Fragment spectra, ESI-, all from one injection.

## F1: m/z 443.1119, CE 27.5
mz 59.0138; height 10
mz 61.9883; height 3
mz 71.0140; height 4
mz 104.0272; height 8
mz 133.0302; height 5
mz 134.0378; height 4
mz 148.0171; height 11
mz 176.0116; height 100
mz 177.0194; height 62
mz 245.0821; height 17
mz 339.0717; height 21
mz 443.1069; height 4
Tentative formulas, best first: C18H23N2O9S- (91% of fragment height). Low-mass fragments fit 59.0138 C2H3O2-.

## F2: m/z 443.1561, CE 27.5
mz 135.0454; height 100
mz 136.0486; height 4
C20H27O11-; most likely C20H28O11 as [M-H]-. No structure assigned. Confidence 0.74.
Chance of each structure for C20H28O11 [M-H]-: CC(=O)c1ccc(OC2OC(COC3OC(C)C(O)C(O)C3O)C(O)C(O)C2O)cc1 0.12; something else 0.88
Peak formulas, by exact mass: 135.0454 C8H7O2-

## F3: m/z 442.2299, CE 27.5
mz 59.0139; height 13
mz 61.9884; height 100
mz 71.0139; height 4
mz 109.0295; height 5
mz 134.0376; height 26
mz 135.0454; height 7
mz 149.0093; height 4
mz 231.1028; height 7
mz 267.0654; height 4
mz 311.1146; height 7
Tentative formulas, best first: C18H36NO11- (87% of fragment height). If C18H36NO11-: peaks explained: 311.1146 C15H19O7-, 231.1028 C14H15O3-, 135.0454 C8H7O2-, 109.0295 C6H5O2-, 59.0139 C2H3O2-.

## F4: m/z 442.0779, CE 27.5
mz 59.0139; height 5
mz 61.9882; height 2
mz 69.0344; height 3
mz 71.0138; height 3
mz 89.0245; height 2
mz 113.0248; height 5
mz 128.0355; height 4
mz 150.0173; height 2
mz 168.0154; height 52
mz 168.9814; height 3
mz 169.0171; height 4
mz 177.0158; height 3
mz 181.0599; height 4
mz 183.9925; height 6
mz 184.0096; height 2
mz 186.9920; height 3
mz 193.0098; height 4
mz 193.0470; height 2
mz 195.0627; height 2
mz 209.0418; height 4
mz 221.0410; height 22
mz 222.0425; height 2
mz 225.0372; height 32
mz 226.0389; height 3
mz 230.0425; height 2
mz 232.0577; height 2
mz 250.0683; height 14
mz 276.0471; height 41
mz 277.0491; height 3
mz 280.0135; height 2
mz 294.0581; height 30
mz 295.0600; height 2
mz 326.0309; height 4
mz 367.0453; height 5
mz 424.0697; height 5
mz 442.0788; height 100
Tentative formulas, best first: C13H22N3O10P2- (100% of fragment height). The first would be C13H23N3O10P2 as [M-H]-. If C13H22N3O10P2-: fragments: 424.0697 C13H20N3O9P2-, 367.0453 C11H17N2O8P2-, 326.0309 C8H14N3O7P2-, 232.0577 C7H10N3O6-, 230.0425 C7H8N3O6-, 209.0418 C5H9N2O7-, 195.0627 C5H11N2O6-, 193.0470 C5H9N2O6-, 186.9920 C5H4N2O4P-, 183.9925 C5H3N3O3P-, 177.0158 C4H5N2O6-, 168.0154 C3H6NO7-, 128.0355 C5H6NO3-, 113.0248 C5H5O3-, 89.0245 C3H5O3-, 71.0138 C3H3O2-, 69.0344 C4H5O-, 59.0139 C2H3O2-. Mass differences fit C2H5NO2 to 367.0453.

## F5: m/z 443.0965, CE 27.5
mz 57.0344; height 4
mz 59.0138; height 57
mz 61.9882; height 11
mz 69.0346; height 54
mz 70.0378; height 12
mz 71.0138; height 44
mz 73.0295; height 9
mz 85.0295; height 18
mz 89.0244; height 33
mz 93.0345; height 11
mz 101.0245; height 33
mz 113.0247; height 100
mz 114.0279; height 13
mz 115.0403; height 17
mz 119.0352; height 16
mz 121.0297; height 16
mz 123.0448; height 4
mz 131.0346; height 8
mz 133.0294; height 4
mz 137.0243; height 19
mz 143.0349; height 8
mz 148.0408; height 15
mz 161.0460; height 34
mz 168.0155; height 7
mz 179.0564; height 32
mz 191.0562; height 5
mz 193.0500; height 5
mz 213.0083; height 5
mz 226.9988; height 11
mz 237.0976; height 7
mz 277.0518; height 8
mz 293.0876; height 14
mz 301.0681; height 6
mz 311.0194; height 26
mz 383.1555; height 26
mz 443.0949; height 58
Tentative composition C16H24ClO12-. Confidence 0.52.
Peak formulas, by exact mass: 443.0949 C16H24ClO12- (precursor); 311.0194 C10H12ClO9-; 293.0876 C11H17O9-; 237.0976 C9H17O7-; 193.0500 C10H9O4-; 191.0562 C7H11O6-; 179.0564 C6H11O6-; 161.0460 C6H9O5-; 143.0349 C6H7O4-; 137.0243 C7H5O3-; 133.0294 C8H5O2-; 131.0346 C5H7O4-; 123.0448 C7H7O2-; 121.0297 C7H5O2-; 119.0352 C4H7O4-; 115.0403 C5H7O3-; 113.0247 C5H5O3-; 101.0245 C4H5O3-; 93.0345 C6H5O-; 89.0244 C3H5O3-; 85.0295 C4H5O2-; 73.0295 C3H5O2-; 71.0138 C3H3O2-; 69.0346 C4H5O-; 59.0138 C2H3O2-; 57.0344 C3H5O-

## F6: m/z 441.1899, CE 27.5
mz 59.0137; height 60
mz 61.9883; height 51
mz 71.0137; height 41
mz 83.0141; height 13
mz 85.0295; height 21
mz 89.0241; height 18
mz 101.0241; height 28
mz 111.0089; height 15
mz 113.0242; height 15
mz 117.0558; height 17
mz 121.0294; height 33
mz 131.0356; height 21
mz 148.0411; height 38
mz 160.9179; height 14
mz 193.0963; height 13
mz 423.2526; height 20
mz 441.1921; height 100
Low-mass fragments fit 117.0558 C5H9O3-, 113.0242 C5H5O3-, 111.0089 C5H3O3-, 101.0241 C4H5O3-, 89.0241 C3H5O3-, 85.0295 C4H5O2-, 83.0141 C4H3O2-, 71.0137 C3H3O2-, 59.0137 C2H3O2-.

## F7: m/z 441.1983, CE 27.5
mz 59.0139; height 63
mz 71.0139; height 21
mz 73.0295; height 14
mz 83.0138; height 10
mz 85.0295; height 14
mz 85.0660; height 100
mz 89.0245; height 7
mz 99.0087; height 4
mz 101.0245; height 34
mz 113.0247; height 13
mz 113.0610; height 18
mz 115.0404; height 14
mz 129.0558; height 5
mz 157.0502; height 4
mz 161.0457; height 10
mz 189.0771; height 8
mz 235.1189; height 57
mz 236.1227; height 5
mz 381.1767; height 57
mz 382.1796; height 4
C18H33O12-; most likely C16H30O10 as [M+CH3COO]-. No structure assigned. Confidence 0.89.
Chance of each structure for C16H30O10 [M+CH3COO]-: CC(C)COC1OC(COC2OC(C)C(O)C(O)C2O)C(O)C(O)C1O (in silico) 0.09; CC1OC(OCC2OC(OC(C)(C)C)C(O)C(O)C2O)C(O)C(O)C1O 0.03; CCC(C)OC1OC(COC2OC(C)C(O)C(O)C2O)C(O)C(O)C1O (in silico) 0.03; something else 0.85
Peak formulas, by exact mass: 381.1767 C16H29O10- loss of C2H4O2; 235.1189 C10H19O6-; 189.0771 C8H13O5-; 161.0457 C6H9O5-; 129.0558 C6H9O3-; 115.0404 C5H7O3-; 113.0610 C6H9O2-; 113.0247 C5H5O3-; 101.0245 C4H5O3-; 99.0087 C4H3O3-; 89.0245 C3H5O3-; 85.0660 C5H9O-; 85.0295 C4H5O2-; 83.0138 C4H3O2-; 73.0295 C3H5O2-; 71.0139 C3H3O2-; 59.0139 C2H3O2-

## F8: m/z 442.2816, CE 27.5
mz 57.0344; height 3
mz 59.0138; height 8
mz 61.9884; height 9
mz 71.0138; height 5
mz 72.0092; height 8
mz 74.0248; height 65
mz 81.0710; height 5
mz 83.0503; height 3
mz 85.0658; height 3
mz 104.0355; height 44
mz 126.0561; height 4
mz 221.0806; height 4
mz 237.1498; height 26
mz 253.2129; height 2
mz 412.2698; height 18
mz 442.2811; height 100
Tentative formulas, best first: C23H40NO7- (89% of fragment height). If C23H40NO7-: fragments: 412.2698 C22H38NO6-, 237.1498 C14H21O3-, 126.0561 C6H8NO2-, 104.0355 C3H6NO3-, 85.0658 C5H9O-, 83.0503 C5H7O-, 81.0710 C6H9-, 74.0248 C2H4NO2-, 72.0092 C2H2NO2-, 71.0138 C3H3O2-, 59.0138 C2H3O2-, 57.0344 C3H5O-.

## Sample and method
Species named by the depositors: Clematis chinensis
Acquired on: Q Exactive
Project: Reference metabolome of Clematis chinensis, several tissues, redundant spectra removed
